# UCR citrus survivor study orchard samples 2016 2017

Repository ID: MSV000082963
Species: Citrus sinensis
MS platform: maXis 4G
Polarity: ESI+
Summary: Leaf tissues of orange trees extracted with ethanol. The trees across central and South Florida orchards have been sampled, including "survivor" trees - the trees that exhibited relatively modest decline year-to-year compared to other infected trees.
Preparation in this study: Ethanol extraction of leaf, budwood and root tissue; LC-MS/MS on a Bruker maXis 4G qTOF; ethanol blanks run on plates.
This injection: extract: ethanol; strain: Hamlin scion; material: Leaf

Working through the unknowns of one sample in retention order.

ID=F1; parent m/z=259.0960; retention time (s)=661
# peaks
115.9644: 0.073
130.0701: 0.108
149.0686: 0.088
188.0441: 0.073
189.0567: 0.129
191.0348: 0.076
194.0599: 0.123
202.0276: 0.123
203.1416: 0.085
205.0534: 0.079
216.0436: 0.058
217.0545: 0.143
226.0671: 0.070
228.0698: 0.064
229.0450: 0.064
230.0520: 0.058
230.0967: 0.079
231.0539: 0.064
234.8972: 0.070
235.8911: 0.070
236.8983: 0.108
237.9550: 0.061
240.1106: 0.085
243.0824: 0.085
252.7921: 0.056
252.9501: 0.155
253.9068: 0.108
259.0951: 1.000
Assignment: The ion is C15H15O4+. This scan alone may not settle the call.

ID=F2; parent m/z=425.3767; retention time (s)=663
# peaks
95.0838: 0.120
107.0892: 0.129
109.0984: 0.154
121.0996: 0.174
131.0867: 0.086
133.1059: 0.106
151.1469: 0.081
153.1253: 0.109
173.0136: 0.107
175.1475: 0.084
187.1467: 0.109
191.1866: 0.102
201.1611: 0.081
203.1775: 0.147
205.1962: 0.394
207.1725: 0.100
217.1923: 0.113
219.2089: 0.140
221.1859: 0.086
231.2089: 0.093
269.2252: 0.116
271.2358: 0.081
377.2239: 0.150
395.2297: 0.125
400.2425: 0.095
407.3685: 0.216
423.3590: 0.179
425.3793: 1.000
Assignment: The ion is C30H49O+. This scan alone may not settle the call.

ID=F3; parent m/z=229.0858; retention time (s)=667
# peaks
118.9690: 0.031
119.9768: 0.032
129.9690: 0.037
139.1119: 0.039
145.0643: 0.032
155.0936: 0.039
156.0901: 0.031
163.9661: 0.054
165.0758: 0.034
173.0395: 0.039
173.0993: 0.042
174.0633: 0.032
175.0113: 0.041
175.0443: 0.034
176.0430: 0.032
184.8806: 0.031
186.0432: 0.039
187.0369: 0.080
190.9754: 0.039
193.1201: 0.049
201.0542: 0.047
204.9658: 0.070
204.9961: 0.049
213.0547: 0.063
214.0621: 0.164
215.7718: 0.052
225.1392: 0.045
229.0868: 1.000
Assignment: The ion is C14H13O3+.

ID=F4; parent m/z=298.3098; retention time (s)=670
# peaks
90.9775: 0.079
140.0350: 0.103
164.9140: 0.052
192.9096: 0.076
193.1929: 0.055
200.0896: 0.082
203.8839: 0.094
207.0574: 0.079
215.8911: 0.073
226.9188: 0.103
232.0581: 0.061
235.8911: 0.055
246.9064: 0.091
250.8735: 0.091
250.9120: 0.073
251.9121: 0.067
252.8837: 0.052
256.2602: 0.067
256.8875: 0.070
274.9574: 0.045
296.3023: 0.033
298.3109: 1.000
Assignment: Ion formula probably C19H40NO+. This scan alone may not settle the call.

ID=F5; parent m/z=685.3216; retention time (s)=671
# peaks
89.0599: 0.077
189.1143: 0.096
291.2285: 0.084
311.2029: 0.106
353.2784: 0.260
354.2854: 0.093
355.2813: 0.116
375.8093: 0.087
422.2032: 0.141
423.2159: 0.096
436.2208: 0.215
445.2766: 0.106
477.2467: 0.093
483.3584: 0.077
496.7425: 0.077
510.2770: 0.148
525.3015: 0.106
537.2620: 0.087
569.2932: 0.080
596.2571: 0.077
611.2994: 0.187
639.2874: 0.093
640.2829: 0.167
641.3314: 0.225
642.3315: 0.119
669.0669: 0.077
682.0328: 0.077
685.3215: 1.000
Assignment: Mass differences fit CO2 to 641.3314. Fragments with one fitting formula: 89.0599 C4H9O2+. Possible markers: 89.0599 (polyethylene glycol unit).

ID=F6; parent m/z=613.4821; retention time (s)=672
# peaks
109.1008: 0.016 [C8H13+]
121.1013: 0.041 [C9H13+]
123.1191: 0.027
131.0869: 0.018
135.1139: 0.035
147.1181: 0.025
149.1327: 0.024 [C11H17+]
159.1164: 0.020 [C12H15+]
161.1319: 0.022 [C12H17+]
171.1147: 0.022
175.1460: 0.021
227.1595: 0.018
243.2085: 0.025
259.2042: 0.033
261.2216: 0.064 [C18H29O+]
333.2386: 0.047
335.2567: 0.159 [C21H35O3+]
336.2626: 0.024
337.2764: 0.039
338.2731: 0.018
375.2894: 0.017 [C24H39O3+]
515.3707: 0.016
517.3925: 0.016
521.4376: 0.016
539.4422: 0.020
595.4702: 0.084 [C39H63O4+ (H2O lost)]
596.4727: 0.034
613.4824: 1.000 [precursor]
Assignment: C39H65O5+; most likely C39H64O5 as [M+H]+. No structure assigned. Likely class: Glycerolipids. This scan alone may not settle the call. Estimated probability 0.91.

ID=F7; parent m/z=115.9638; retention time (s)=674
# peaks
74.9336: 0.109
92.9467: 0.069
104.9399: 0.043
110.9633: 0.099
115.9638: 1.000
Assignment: Likely inorganic or metal-containing ion. Estimated probability 0.65.

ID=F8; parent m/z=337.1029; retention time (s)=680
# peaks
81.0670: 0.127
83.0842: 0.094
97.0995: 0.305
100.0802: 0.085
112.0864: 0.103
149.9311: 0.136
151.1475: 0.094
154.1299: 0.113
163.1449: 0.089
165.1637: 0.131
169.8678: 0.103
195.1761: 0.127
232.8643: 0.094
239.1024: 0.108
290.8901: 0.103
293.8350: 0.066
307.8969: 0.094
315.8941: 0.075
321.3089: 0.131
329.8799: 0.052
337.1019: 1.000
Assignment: Fragments with one fitting formula: 151.1475 C11H19+, 112.0864 C5H10N3+.

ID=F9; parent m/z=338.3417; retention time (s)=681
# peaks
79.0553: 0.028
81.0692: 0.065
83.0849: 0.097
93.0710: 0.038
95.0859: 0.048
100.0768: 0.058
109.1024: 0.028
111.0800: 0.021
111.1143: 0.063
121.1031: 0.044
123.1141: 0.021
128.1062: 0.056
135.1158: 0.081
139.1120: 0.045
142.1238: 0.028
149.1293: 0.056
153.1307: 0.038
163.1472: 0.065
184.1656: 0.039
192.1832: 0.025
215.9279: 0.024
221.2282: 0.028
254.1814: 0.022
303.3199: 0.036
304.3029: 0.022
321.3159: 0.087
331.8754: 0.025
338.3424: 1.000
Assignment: The ion is C22H44NO+.

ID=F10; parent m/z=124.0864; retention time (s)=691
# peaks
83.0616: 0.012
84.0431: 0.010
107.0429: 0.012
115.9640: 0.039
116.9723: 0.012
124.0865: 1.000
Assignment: Ion formula probably C6H10N3+. This scan alone may not settle the call.

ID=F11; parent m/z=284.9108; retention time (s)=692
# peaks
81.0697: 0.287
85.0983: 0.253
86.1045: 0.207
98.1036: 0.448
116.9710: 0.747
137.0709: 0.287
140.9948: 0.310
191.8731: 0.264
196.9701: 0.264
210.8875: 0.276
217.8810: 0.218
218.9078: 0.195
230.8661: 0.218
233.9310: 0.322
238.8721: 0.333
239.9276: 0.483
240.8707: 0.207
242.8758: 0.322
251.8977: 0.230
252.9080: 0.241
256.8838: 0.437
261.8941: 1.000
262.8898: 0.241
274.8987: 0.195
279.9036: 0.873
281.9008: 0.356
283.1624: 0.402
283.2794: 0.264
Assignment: Likely inorganic or metal-containing ion. Estimated probability 0.65.

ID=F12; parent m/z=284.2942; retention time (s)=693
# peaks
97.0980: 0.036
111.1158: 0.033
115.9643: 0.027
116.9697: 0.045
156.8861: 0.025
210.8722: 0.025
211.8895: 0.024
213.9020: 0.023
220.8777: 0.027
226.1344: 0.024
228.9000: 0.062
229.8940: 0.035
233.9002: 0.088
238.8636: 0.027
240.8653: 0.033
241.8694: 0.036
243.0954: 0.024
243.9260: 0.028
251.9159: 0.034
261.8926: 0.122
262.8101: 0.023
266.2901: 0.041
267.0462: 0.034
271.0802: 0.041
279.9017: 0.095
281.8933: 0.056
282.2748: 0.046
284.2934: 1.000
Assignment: Ion formula probably C18H38NO+. This scan alone may not settle the call.

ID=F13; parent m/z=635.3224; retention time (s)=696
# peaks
431.1979: 0.008
432.1960: 0.012 [C30H26NO2+]
433.2106: 0.008 [C26H29N2O4+]
433.2447: 0.009 [C22H33N4O5+]
434.2136: 0.012
445.2071: 0.009
447.2187: 0.041
448.2209: 0.022
459.2177: 0.009 [C30H27N4O+]
460.2258: 0.028 [C32H30NO2+]
461.2284: 0.019
462.2437: 0.014
473.2405: 0.008
475.2433: 0.012
507.2659: 0.011
515.2416: 0.008
524.1657: 0.009
533.2509: 0.020
534.2566: 0.015
535.2669: 0.015
535.3010: 0.010
561.2862: 0.132 [C35H37N4O3+ (C3H6O2 lost)]
562.2850: 0.035
563.3040: 0.056 [C37H41NO4+•]
564.3066: 0.014
607.2786: 0.016
608.3100: 0.012 [C37H42N3O5+ (HCN lost)]
635.3236: 1.000 [precursor]
Assignment: Ion formula probably C38H43N4O5+. Likely class: Tetrapyrroles and derivatives. Estimated probability 0.67.

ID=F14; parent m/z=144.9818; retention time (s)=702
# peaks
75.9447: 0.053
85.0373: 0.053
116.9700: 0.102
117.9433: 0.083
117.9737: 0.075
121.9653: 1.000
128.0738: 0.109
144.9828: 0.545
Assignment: Likely inorganic or metal-containing ion. Estimated probability 0.65.

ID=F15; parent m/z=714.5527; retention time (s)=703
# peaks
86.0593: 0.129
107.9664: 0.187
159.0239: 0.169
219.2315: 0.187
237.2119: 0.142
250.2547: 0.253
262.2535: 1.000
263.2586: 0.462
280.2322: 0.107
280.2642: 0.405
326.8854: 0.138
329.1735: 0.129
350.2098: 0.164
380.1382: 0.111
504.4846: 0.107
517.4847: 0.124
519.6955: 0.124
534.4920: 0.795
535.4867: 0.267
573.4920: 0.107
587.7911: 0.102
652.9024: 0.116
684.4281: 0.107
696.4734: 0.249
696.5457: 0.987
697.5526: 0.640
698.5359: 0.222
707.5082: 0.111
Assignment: Tentatively the lipid HexCer 34:2;O3 (C40H75NO9, [M+H]+).

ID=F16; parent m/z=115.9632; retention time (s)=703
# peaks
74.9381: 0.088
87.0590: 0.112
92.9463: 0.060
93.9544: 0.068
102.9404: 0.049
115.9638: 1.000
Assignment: Likely inorganic or metal-containing ion. Estimated probability 0.65.

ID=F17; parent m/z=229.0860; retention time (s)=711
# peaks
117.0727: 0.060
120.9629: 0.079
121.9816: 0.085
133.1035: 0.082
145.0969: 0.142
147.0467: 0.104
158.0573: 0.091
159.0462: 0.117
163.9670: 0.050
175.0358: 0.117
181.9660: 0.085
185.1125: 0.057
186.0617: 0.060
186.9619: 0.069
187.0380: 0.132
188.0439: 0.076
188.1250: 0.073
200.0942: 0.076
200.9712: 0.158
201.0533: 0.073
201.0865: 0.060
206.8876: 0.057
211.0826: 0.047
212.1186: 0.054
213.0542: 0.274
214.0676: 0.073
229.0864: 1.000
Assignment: The ion is C14H13O3+.

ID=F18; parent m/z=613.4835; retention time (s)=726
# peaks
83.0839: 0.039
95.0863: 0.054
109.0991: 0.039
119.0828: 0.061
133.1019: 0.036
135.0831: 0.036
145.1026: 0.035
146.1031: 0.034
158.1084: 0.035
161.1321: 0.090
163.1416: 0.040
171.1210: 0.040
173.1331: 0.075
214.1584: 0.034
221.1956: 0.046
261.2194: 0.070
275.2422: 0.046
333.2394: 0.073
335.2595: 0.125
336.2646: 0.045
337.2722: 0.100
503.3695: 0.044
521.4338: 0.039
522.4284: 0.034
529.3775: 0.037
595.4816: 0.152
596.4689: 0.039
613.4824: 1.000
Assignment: Ion formula probably C39H65O5+.

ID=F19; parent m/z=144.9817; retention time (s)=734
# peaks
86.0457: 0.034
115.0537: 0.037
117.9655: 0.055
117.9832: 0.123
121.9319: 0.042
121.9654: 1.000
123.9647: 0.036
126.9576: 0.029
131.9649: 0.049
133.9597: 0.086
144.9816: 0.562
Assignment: Likely inorganic or metal-containing ion. Estimated probability 0.80.
